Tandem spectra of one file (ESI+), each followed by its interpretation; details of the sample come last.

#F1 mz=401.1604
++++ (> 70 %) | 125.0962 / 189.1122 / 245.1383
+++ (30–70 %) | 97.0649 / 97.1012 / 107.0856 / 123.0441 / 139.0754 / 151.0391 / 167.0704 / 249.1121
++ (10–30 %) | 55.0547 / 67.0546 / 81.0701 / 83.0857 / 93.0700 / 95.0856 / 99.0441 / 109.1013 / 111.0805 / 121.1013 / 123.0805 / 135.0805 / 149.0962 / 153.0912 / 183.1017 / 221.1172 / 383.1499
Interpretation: Ion formula probably C22H25O7+. A better scan would help confirm this. Eluted at 3.2 min.
Peak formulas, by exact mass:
55.0547 = C4H7+
67.0546 = C5H7+
81.0701 = C6H9+
83.0857 = C6H11+
93.0700 = C7H9+
95.0856 = C7H11+
97.0649 = C6H9O+
97.1012 = C7H13+
99.0441 = C5H7O2+
107.0856 = C8H11+
109.1013 = C8H13+
111.0805 = C7H11O+
123.0441 = C7H7O2+
135.0805 = C9H11O+
139.0754 = C8H11O2+
149.0962 = C10H13O+
151.0391 = C8H7O3+
153.0912 = C9H13O2+
167.0704 = C9H11O3+
183.1017 = C10H15O3+
189.1122 = C9H17O4+
221.1172 = C13H17O3+
249.1121 = C14H17O4+
383.1499 = C22H23O6+

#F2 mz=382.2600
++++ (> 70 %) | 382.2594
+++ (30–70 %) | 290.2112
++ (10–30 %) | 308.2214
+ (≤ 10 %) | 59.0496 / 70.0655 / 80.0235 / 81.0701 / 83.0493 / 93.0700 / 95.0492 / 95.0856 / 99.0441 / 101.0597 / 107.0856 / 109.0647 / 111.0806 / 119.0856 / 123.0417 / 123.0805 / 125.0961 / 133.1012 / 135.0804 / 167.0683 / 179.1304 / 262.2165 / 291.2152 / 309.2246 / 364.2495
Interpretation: Ion C21H36NO5+, likely [M+H]+ of C21H35NO5; structure open. Eluted at 3.2 min.
Peak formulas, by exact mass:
262.2165 = C17H28NO+
290.2112 = C18H28NO2+
308.2214 = C18H30NO3+
364.2495 = C21H34NO4+
382.2594 = C21H36NO5+ (precursor)

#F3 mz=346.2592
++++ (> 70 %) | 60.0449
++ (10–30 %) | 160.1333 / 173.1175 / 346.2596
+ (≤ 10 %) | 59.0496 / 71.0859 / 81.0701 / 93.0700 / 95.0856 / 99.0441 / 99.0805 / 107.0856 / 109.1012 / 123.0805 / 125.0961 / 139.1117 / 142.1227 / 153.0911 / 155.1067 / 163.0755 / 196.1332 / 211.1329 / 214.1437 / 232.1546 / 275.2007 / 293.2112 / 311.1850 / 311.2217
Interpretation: Ion formula probably C18H36NO5+. A better scan would help confirm this. Eluted at 3.2 min.
Peak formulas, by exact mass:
99.0441 = C5H7O2+
99.0805 = C6H11O+
139.1117 = C9H15O+
155.1067 = C9H15O2+
160.1333 = C8H18NO2+
173.1175 = C9H17O3+
232.1546 = C11H22NO4+
346.2596 = C18H36NO5+ (precursor)

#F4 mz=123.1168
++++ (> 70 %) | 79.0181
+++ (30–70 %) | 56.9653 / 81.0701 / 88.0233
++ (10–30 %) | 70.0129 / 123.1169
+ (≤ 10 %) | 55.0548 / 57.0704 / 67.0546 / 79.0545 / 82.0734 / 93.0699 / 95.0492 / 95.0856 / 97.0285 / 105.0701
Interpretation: Ion formula probably C9H15+. Some main peaks are unassigned, so the spectrum may be mixed. Eluted at 3.2 min.

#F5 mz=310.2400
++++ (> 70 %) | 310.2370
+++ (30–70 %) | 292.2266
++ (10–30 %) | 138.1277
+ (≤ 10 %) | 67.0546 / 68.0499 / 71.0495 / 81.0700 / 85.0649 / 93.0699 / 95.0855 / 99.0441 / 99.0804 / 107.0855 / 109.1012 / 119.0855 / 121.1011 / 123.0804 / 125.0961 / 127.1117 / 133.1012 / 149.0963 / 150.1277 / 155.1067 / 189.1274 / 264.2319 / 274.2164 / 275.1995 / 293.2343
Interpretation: Ion C18H32NO3+, likely [M+H]+ of C18H31NO3; structure open. Eluted at 3.2 min.
Peak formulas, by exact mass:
67.0546 = C5H7+
68.0499 = C4H6N+
81.0700 = C6H9+
93.0699 = C7H9+
95.0855 = C7H11+
99.0441 = C5H7O2+
107.0855 = C8H11+
109.1012 = C8H13+
127.1117 = C8H15O+
138.1277 = C9H16N+
155.1067 = C9H15O2+
275.1995 = C18H27O2+
292.2266 = C18H30NO2+
310.2370 = C18H32NO3+ (precursor)

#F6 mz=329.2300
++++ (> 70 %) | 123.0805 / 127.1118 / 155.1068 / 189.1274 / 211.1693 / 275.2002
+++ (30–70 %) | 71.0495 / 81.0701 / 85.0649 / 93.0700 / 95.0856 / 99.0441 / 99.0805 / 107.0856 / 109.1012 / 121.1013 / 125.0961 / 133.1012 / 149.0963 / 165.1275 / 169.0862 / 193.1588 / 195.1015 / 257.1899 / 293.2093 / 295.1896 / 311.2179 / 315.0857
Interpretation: Ion C18H33O5+, likely [M+H]+ of C18H32O5; structure open. Eluted at 3.2 min.
Peak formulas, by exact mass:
71.0495 = C4H7O+
81.0701 = C6H9+
85.0649 = C5H9O+
93.0700 = C7H9+
95.0856 = C7H11+
99.0441 = C5H7O2+
99.0805 = C6H11O+
107.0856 = C8H11+
109.1012 = C8H13+
127.1118 = C8H15O+
149.0963 = C10H13O+
155.1068 = C9H15O2+
165.1275 = C11H17O+
169.0862 = C9H13O3+
193.1588 = C13H21O+
211.1693 = C13H23O2+
257.1899 = C18H25O+
275.2002 = C18H27O2+
295.1896 = C17H27O4+

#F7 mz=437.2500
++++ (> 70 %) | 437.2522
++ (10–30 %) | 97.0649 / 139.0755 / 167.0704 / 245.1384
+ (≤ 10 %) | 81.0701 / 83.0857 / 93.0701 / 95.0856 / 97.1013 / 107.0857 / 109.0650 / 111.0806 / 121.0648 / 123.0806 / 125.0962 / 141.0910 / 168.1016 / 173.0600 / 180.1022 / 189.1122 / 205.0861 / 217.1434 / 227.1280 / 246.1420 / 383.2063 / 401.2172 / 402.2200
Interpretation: Low-mass fragments fit 121.0648 C8H9O+, 111.0806 C7H11O+, 109.0650 C7H9O+, 107.0857 C8H11+, 97.1013 C7H13+, 97.0649 C6H9O+, 95.0856 C7H11+, 93.0701 C7H9+, 83.0857 C6H11+, 81.0701 C6H9+. Formula candidates: C19H37N2O9+ 0.09. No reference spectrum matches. Eluted at 3.2 min.

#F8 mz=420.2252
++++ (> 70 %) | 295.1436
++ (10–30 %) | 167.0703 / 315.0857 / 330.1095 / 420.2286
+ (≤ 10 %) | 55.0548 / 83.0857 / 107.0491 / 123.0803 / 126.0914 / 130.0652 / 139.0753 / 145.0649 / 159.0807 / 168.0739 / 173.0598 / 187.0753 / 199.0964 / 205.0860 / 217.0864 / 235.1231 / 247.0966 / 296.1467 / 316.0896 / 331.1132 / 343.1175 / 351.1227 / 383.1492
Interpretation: Low-mass fragments fit 126.0914 C7H12NO+, 83.0857 C6H11+. Formula: undetermined. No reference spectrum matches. Eluted at 3.2 min.

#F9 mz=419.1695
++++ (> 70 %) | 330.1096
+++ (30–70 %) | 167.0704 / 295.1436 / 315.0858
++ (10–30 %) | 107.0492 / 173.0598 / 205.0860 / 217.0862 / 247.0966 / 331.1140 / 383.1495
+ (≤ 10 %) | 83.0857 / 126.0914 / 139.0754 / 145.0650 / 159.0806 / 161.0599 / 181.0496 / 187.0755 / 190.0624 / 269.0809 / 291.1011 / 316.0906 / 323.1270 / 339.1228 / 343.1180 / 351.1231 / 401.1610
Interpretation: Likely syringaresinol, COc1cc(C2OCC3C(c4cc(OC)c(O)c(OC)c4)OCC23)cc(OC)c1O or a close isomer (C22H26O8, [M+H]+). Eluted at 3.3 min.
Peak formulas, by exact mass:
83.0857 = C6H11+
107.0492 = C7H7O+
139.0754 = C8H11O2+
145.0650 = C10H9O+
159.0806 = C11H11O+
161.0599 = C10H9O2+
167.0704 = C9H11O3+
173.0598 = C11H9O2+
181.0496 = C9H9O4+
187.0755 = C12H11O2+
205.0860 = C12H13O3+
217.0862 = C13H13O3+
247.0966 = C14H15O4+
269.0809 = C16H13O4+
291.1011 = C19H15O3+
315.0858 = C17H15O6+
323.1270 = C20H19O4+
330.1096 = C18H18O6+•
339.1228 = C20H19O5+
343.1180 = C19H19O6+
351.1231 = C21H19O5+
383.1495 = C22H23O6+
401.1610 = C22H25O7+
Possible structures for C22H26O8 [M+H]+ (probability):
syringaresinol, COc1cc(C2OCC3C(c4cc(OC)c(O)c(OC)c4)OCC23)cc(OC)c1O 0.33
something else 0.67

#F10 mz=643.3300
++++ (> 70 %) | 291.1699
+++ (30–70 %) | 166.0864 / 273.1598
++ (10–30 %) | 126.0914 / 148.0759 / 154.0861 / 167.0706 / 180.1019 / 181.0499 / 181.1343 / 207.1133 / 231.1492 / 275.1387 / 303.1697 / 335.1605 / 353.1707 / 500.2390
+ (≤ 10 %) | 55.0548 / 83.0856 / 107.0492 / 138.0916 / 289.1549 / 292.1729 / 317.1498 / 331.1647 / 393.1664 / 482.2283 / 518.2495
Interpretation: Ion formula probably C33H47N4O9+. A better scan would help confirm this. Eluted at 3.3 min.
Peak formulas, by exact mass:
55.0548 = C4H7+
83.0856 = C6H11+
107.0492 = C7H7O+
126.0914 = C7H12NO+
138.0916 = C8H12NO+
148.0759 = C9H10NO+
154.0861 = C8H12NO2+
166.0864 = C9H12NO2+
167.0706 = C9H11O3+
180.1019 = C10H14NO2+
181.0499 = C9H9O4+
181.1343 = C10H17N2O+
207.1133 = C11H15N2O2+
231.1492 = C14H19N2O+
273.1598 = C16H21N2O2+
275.1387 = C15H19N2O3+
289.1549 = C16H21N2O3+
291.1699 = C16H23N2O3+
303.1697 = C17H23N2O3+
317.1498 = C17H21N2O4+
331.1647 = C18H23N2O4+
335.1605 = C17H23N2O5+
353.1707 = C17H25N2O6+
393.1664 = C19H25N2O7+
482.2283 = C26H32N3O6+
500.2390 = C26H34N3O7+
518.2495 = C26H36N3O8+

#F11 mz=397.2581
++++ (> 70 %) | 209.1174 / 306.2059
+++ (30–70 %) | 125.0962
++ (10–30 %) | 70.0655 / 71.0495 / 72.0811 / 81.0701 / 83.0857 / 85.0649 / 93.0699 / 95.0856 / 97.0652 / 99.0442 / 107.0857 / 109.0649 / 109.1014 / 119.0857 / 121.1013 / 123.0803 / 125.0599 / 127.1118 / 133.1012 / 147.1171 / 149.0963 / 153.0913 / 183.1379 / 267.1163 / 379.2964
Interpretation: Low-mass fragments fit 149.0963 C10H13O+, 147.1171 C11H15+, 127.1118 C8H15O+, 125.0599 C7H9O2+, 119.0857 C9H11+, 109.1014 C8H13+, 109.0649 C7H9O+, 107.0857 C8H11+, 99.0442 C5H7O2+, 97.0652 C6H9O+, 95.0856 C7H11+, 93.0699 C7H9+, 85.0649 C5H9O+, 83.0857 C6H11+, 81.0701 C6H9+, 72.0811 C4H10N+, 71.0495 C4H7O+, 70.0655 C4H8N+. Formula: undetermined. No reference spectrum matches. Eluted at 3.3 min.

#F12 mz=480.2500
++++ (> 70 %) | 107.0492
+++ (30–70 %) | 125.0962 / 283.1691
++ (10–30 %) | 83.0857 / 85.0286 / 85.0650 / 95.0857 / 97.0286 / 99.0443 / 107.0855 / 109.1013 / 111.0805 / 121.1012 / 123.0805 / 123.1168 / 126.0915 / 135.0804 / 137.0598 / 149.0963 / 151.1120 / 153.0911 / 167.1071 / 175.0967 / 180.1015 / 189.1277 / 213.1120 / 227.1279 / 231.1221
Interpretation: Low-mass fragments fit 151.1120 C10H15O+, 149.0963 C10H13O+, 126.0915 C7H12NO+, 123.1168 C9H15+, 111.0805 C7H11O+, 109.1013 C8H13+, 107.0855 C8H11+, 107.0492 C7H7O+, 99.0443 C5H7O2+, 97.0286 C5H5O2+, 95.0857 C7H11+, 85.0650 C5H9O+, 85.0286 C4H5O2+, 83.0857 C6H11+. Formula candidates: C25H39NO6P+ 0.30. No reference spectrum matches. Eluted at 3.3 min.

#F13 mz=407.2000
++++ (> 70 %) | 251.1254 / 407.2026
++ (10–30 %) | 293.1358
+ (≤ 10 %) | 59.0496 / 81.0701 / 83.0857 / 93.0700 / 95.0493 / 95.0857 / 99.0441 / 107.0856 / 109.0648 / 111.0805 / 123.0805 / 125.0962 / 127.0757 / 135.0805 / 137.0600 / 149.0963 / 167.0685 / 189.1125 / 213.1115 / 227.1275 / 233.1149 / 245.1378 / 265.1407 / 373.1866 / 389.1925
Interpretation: Low-mass fragments fit 109.0648 C7H9O+, 107.0856 C8H11+, 95.0857 C7H11+. Formula: undetermined. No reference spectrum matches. Eluted at 3.3 min.

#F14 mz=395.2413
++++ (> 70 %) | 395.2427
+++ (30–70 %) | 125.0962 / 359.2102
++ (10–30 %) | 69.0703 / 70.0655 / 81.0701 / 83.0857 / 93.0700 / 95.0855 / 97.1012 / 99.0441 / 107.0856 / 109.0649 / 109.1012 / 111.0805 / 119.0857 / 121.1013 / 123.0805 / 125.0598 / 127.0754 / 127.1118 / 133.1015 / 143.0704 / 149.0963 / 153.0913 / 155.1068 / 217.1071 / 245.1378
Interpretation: Low-mass fragments fit 155.1068 C9H15O2+, 149.0963 C10H13O+, 143.0704 C7H11O3+, 127.1118 C8H15O+, 127.0754 C7H11O2+, 125.0598 C7H9O2+, 119.0857 C9H11+, 111.0805 C7H11O+, 109.1012 C8H13+, 109.0649 C7H9O+, 107.0856 C8H11+, 99.0441 C5H7O2+, 97.1012 C7H13+, 95.0855 C7H11+, 93.0700 C7H9+, 83.0857 C6H11+, 81.0701 C6H9+, 70.0655 C4H8N+, 69.0703 C5H9+. Formula: undetermined. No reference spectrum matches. Eluted at 3.3 min.

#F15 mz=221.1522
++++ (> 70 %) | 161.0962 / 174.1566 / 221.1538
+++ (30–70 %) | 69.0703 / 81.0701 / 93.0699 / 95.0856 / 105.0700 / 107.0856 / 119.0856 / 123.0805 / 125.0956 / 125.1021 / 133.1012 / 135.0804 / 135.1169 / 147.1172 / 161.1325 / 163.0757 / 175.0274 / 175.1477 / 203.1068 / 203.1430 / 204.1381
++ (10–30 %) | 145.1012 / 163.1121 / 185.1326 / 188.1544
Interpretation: Ion formula C14H21O2+; adduct and structure open. A better scan would help confirm this. Eluted at 3.3 min.
Peak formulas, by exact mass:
69.0703 = C5H9+
81.0701 = C6H9+
93.0699 = C7H9+
95.0856 = C7H11+
105.0700 = C8H9+
107.0856 = C8H11+
119.0856 = C9H11+
135.0804 = C9H11O+
135.1169 = C10H15+
145.1012 = C11H13+
147.1172 = C11H15+
161.0962 = C11H13O+
161.1325 = C12H17+
163.0757 = C10H11O2+
163.1121 = C11H15O+
175.1477 = C13H19+
185.1326 = C14H17+
203.1430 = C14H19O+
221.1538 = C14H21O2+ (precursor)

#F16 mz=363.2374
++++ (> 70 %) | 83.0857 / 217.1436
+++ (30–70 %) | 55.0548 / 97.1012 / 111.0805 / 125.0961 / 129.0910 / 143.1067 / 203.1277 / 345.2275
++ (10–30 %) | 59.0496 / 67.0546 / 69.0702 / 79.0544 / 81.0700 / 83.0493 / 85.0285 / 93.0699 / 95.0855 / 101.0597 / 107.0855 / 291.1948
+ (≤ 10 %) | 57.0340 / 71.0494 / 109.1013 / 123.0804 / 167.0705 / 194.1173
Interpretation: Ion formula probably C18H35O7+. Eluted at 3.3 min.
Peak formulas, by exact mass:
55.0548 = C4H7+
57.0340 = C3H5O+
59.0496 = C3H7O+
67.0546 = C5H7+
69.0702 = C5H9+
71.0494 = C4H7O+
79.0544 = C6H7+
81.0700 = C6H9+
83.0493 = C5H7O+
83.0857 = C6H11+
85.0285 = C4H5O2+
93.0699 = C7H9+
95.0855 = C7H11+
97.1012 = C7H13+
101.0597 = C5H9O2+
107.0855 = C8H11+
109.1013 = C8H13+
111.0805 = C7H11O+
129.0910 = C7H13O2+
143.1067 = C8H15O2+
167.0705 = C9H11O3+
203.1277 = C10H19O4+
217.1436 = C11H21O4+
291.1948 = C18H27O3+
345.2275 = C18H33O6+

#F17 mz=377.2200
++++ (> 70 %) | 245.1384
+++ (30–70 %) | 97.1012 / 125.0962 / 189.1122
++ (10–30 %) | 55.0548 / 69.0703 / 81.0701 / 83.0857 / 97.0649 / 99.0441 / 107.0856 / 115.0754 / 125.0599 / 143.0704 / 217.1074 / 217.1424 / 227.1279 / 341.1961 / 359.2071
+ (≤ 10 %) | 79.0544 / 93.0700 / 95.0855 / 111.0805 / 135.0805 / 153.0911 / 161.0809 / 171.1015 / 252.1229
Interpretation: Formula candidates: C17H34N2O5P+ 0.58. The first would be C17H33N2O5P as [M+H]+. Assuming C17H34N2O5P+: peaks explained: 153.0911 C9H13O2+, 135.0805 C9H11O+, 125.0599 C7H9O2+, 115.0754 C6H11O2+, 111.0805 C7H11O+, 107.0856 C8H11+, 99.0441 C5H7O2+, 97.1012 C7H13+, 97.0649 C6H9O+, 95.0855 C7H11+, 93.0700 C7H9+, 83.0857 C6H11+, 81.0701 C6H9+, 79.0544 C6H7+, 69.0703 C5H9+, 55.0548 C4H7+. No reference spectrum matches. Eluted at 3.3 min.

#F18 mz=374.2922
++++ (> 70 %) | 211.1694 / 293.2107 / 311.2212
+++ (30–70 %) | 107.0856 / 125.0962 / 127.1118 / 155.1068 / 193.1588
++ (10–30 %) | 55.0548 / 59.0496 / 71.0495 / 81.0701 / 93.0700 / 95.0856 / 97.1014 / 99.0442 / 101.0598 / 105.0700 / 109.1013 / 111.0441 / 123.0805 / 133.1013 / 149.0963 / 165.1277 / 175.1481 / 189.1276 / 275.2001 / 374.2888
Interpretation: Low-mass fragments fit 165.1277 C11H17O+, 155.1068 C9H15O2+, 149.0963 C10H13O+, 127.1118 C8H15O+, 111.0441 C6H7O2+, 109.1013 C8H13+, 107.0856 C8H11+, 105.0700 C8H9+, 101.0598 C5H9O2+, 99.0442 C5H7O2+, 97.1014 C7H13+, 95.0856 C7H11+, 93.0700 C7H9+, 81.0701 C6H9+, 71.0495 C4H7O+, 59.0496 C3H7O+, 55.0548 C4H7+. Formula: undetermined. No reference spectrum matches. Eluted at 3.3 min.

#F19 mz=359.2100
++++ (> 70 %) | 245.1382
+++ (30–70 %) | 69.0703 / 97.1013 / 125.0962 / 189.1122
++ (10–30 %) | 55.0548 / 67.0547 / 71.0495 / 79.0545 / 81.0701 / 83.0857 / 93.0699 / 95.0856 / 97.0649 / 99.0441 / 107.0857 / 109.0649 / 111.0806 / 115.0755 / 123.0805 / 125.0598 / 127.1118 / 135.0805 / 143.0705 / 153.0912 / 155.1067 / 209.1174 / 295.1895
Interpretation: Low-mass fragments fit 155.1067 C9H15O2+, 143.0705 C7H11O3+, 135.0805 C9H11O+, 127.1118 C8H15O+, 125.0598 C7H9O2+, 115.0755 C6H11O2+, 111.0806 C7H11O+, 109.0649 C7H9O+, 107.0857 C8H11+, 99.0441 C5H7O2+, 97.1013 C7H13+, 97.0649 C6H9O+, 95.0856 C7H11+, 93.0699 C7H9+, 83.0857 C6H11+, 81.0701 C6H9+, 79.0545 C6H7+, 71.0495 C4H7O+, 69.0703 C5H9+, 67.0547 C5H7+, 55.0548 C4H7+. Formula: undetermined. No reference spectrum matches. Eluted at 3.4 min.

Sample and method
Organism: Homo sapiens
Instrument: Q Exactive
Study design: Metabolomics of human urine, feces and swabs of skin, oral, nasal, anal and vaginal sites from women living along an urbanization gradient, from jungle villages to the city. The design compares rural and urban living within each body site.
Method: C18 positive ESI, Q Exactive
Extract: ethanol-water (9:1)
Clinical group: healthy
Material: feces
Dataset: Amerindians UrbanizationGradient
